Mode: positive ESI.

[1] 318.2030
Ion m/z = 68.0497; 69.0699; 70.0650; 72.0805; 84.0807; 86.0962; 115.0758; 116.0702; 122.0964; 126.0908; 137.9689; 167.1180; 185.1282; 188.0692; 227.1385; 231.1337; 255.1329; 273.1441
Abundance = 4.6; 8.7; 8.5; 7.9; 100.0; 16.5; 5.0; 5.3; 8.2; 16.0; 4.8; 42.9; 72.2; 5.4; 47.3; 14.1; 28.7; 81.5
Ion formula probably C14H28N3O5+. A better scan would help confirm this. (p = 0.65). RT = 3.0 min.
Peak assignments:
- 68.0497 C4H6N+
- 69.0699 C5H9+
- 70.0650 C4H8N+
- 72.0805 C4H10N+
- 84.0807 C5H10N+
- 86.0962 C5H12N+
- 115.0758 C6H11O2+
- 116.0702 C5H10NO2+
- 122.0964 C8H12N+
- 126.0908 C7H12NO+
- 167.1180 C9H15N2O+
- 185.1282 C9H17N2O2+
- 227.1385 C11H19N2O3+ (loss of C3H9NO2)
- 231.1337 C10H19N2O4+ (loss of C4H9NO)
- 255.1329 C12H19N2O4+ (loss of C2H9NO)
- 273.1441 C12H21N2O5+ (loss of C2H7N)
Candidates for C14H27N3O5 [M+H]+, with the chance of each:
- Val-Thr-Val, CC(C)C(N)C(=O)NC(C(=O)NC(C(=O)O)C(C)C)C(C)O (0.14)
- something else (0.86)

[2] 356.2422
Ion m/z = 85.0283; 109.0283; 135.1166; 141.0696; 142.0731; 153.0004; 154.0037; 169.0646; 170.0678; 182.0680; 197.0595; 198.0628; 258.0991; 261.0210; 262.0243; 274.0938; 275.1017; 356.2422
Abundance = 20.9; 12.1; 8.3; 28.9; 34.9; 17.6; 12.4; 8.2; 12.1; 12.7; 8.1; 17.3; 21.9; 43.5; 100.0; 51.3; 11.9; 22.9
Low-mass fragments fit 141.0696 C11H9+, 135.1166 C10H15+, 109.0283 C6H5O2+, 85.0283 C4H5O2+. RT = 4.4 min

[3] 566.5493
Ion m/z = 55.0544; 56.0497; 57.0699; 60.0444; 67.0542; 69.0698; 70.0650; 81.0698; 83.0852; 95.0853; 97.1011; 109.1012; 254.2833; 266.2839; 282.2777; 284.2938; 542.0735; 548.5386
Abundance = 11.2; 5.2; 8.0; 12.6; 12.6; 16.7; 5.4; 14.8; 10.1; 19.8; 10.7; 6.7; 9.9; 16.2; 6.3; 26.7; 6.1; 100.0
Tentatively the lipid Cer 36:1;O2 (C36H71NO3, [M+H]+). (p = 0.62). RT = 8.8 min.
Peak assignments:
- 55.0544 C4H7+
- 56.0497 C3H6N+
- 57.0699 C4H9+
- 60.0444 C2H6NO+
- 67.0542 C5H7+
- 69.0698 C5H9+
- 70.0650 C4H8N+
- 81.0698 C6H9+
- 83.0852 C6H11+
- 95.0853 C7H11+
- 97.1011 C7H13+
- 109.1012 C8H13+
- 254.2833 C17H36N+
- 266.2839 C18H36N+
- 282.2777 C18H36NO+
- 284.2938 C18H38NO+
- 548.5386 C36H70NO2+ (loss of H2O)

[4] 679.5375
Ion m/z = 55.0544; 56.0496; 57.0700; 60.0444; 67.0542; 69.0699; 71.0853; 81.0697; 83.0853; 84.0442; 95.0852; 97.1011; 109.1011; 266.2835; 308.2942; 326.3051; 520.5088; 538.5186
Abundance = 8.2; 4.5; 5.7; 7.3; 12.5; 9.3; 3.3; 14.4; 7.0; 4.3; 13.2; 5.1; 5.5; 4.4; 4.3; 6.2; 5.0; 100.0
Tentatively the lipid PE-Cer 34:0;O3 (C36H75N2O7P, [M+H]+). (p = 0.67). RT = 8.3 min.
Peak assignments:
- 55.0544 C4H7+
- 56.0496 C3H6N+
- 57.0700 C4H9+
- 60.0444 C2H6NO+
- 67.0542 C5H7+
- 69.0699 C5H9+
- 81.0697 C6H9+
- 83.0853 C6H11+
- 84.0442 C4H6NO+
- 95.0852 C7H11+
- 97.1011 C7H13+
- 109.1011 C8H13+
- 266.2835 C18H36N+
- 308.2942 C20H38NO+
- 326.3051 C20H40NO2+
- 520.5088 C34H66NO2+
- 538.5186 C34H68NO3+

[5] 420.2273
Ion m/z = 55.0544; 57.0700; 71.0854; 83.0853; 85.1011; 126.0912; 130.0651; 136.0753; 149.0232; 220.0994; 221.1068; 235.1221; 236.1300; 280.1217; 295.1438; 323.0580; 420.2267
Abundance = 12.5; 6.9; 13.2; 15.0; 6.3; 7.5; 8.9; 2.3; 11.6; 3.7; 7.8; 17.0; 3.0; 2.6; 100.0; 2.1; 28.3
Ion formula probably C25H30N3O3+. (p = 0.66). RT = 4.7 min.
Peak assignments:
- 55.0544 C4H7+
- 57.0700 C4H9+
- 71.0854 C5H11+
- 83.0853 C6H11+
- 85.1011 C6H13+
- 126.0912 C7H12NO+
- 130.0651 C9H8N+
- 149.0232 C8H5O3+
- 221.1068 C15H13N2+
- 235.1221 C16H15N2+
- 295.1438 C18H19N2O2+
- 420.2267 C25H30N3O3+ (precursor)

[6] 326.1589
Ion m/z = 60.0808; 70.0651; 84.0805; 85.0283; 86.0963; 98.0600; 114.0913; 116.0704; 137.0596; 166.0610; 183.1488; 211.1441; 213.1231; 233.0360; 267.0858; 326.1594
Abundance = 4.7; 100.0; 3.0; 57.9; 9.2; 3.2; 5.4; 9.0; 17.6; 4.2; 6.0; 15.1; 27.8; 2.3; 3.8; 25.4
Low-mass fragments fit 116.0704 C5H10NO2+, 114.0913 C6H12NO+, 86.0963 C5H12N+, 85.0283 C4H5O2+, 70.0651 C4H8N+. Ranked ion formulas (unconfirmed): C16H24NO6+ 0.28. RT = 3.2 min

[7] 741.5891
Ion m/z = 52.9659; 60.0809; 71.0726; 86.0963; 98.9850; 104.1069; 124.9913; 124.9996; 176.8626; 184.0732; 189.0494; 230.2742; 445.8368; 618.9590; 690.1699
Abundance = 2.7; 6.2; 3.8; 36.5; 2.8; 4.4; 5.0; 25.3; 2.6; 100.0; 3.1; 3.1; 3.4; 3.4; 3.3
Ion formula probably C42H82N2O6P+. (p = 0.84). RT = 8.7 min.
Peak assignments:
- 60.0809 C3H10N+
- 86.0963 C5H12N+
- 104.1069 C5H14NO+
- 124.9996 C2H6O4P+
- 184.0732 C5H15NO4P+

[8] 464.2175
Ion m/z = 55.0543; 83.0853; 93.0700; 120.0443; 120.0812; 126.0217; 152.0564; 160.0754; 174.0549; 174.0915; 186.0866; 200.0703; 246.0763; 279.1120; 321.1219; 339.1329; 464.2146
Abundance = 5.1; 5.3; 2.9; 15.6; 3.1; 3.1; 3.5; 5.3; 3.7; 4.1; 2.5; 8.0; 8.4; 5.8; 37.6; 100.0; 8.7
Ranked ion formulas (unconfirmed): C26H30N3O5+ 0.78. Top candidate: [M+H]+ of C26H29N3O5. If C26H30N3O5+: main product ions: 339.1329 C19H19N2O4+, 321.1219 C19H17N2O3+, 279.1120 C17H15N2O2+, 246.0763 C13H12NO4+, 200.0703 C12H10NO2+, 174.0915 C11H12NO+, 160.0754 C10H10NO+, 120.0443 C7H6NO+, 83.0853 C6H11+, 55.0543 C4H7+. RT = 5.6 min

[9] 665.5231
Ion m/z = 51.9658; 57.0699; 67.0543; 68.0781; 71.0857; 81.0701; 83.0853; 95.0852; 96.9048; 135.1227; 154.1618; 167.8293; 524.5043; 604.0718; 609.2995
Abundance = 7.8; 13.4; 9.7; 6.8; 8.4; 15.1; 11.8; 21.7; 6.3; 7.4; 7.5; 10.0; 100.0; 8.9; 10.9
Ion formula probably C35H74N2O7P+. (p = 0.76). RT = 8.1 min.
Peak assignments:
- 57.0699 C4H9+
- 67.0543 C5H7+
- 71.0857 C5H11+
- 81.0701 C6H9+
- 83.0853 C6H11+
- 95.0852 C7H11+
- 524.5043 C33H66NO3+

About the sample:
Sample origin: Mus musculus
Acquired on: Q Exactive
This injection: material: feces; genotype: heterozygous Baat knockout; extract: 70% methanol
Dataset: BAAT knockout mouse metabolome
Keywords: Mouse, bile acid, BAAT
